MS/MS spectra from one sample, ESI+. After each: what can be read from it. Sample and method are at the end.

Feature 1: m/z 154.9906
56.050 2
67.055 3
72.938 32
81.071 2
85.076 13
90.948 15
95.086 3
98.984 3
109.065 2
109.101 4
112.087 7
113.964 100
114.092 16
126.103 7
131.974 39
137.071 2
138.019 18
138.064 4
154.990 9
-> Probably not a sample metabolite as such: iron adduct ion, FeC4H7N2O+. Elutes at 24.9 min.

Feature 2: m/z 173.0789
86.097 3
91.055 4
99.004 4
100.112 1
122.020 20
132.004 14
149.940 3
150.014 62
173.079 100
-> Ion formula C6H14NaO4+; adduct and structure open. Another ion of the same compound would help confirm this. Elutes at 25.1 min.

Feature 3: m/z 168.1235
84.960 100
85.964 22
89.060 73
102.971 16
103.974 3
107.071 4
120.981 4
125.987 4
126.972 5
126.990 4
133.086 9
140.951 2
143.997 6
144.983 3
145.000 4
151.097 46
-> Ion C6H18NO4+, likely [M+NH4]+ of C6H14O4; structure open. Much of the strong signal is not assigned to this ion. Elutes at 25.0 min.

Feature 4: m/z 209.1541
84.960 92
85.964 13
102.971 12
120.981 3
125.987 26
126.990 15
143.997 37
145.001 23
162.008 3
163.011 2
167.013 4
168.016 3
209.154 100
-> Ion formula probably C13H21O2+. This spectrum alone may not be enough to confirm it. Much of the strong signal is not assigned to this ion. Elutes at 25.0 min.

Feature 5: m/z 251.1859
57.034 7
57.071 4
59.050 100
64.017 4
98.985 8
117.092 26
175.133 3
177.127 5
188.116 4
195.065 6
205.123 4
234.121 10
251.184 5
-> [M+H]+ of C12H26O5; a weak lead is Tetrapropylene glycol, CC(O)COC(C)COC(C)COC(C)CO or something close to it. Likely class: Organooxygen compounds. Elutes at 25.2 min.
Candidates for C12H26O5 [M+H]+, with the chance of each: Tetrapropylene glycol, CC(O)COC(C)COC(C)COC(C)CO: 0.47; CC(O)COCC(C)OC(C)COCC(C)O: 0.07; 1-[2-[2-(2-hydroxypropoxy)propoxy]propoxy]propan-2-ol, CC(O)COCC(C)OCC(C)OCC(C)O: 0.06; 3-[3-[3-(3-hydroxypropoxy)propoxy]propoxy]propan-1-ol, OCCCOCCCOCCCOCCCO: 0.04; other: 0.36
Annotated peaks: 57.034 = C3H5O+; 57.071 = C4H9+; 59.050 = C3H7O+; 117.092 = C6H13O2+; 251.184 = C12H27O5+ precursor

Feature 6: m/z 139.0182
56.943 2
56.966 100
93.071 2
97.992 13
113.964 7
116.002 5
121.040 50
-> Probably not a sample metabolite as such: calcium adduct ion, CaC4H7N2O+. Elutes at 24.9 min.

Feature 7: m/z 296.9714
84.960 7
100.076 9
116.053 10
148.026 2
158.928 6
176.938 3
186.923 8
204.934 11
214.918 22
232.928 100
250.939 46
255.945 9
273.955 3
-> Reads as inorganic or metal-containing ion. Elutes at 25.2 min.

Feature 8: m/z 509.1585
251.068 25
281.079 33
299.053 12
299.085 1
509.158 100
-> Ion formula probably C29H26NaO7+. Elutes at 24.9 min.
Annotated peaks: 251.068 = C14H12NaO3+; 281.079 = C15H14NaO4+; 299.053 = C14H12NaO6+; 509.158 = C29H26NaO7+ precursor

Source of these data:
Source: Piper methysticum
MS platform: Q Exactive
Material: stem
Strain: Honokane
Project: Chemotyping of leaf and stem of 5 species of the genus Piper
